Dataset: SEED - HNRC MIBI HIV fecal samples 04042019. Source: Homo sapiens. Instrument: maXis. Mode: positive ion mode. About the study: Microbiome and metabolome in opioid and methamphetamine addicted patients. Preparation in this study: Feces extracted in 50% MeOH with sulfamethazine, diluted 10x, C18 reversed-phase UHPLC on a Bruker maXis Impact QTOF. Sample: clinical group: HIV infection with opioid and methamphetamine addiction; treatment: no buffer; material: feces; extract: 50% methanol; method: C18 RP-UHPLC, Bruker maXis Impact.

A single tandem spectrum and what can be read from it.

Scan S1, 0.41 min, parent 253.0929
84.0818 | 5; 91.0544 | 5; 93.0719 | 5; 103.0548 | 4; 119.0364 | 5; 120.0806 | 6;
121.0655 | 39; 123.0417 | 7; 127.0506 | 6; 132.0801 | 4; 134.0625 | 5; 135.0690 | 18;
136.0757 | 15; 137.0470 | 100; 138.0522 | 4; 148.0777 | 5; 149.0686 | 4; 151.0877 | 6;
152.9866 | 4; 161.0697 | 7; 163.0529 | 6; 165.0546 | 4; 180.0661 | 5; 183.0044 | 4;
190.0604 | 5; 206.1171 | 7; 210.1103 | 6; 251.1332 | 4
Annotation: Low-mass fragments fit 127.0506 C5H7N2O2+, 120.0806 C8H10N+, 84.0818 C5H10N+. Formula: undetermined. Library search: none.
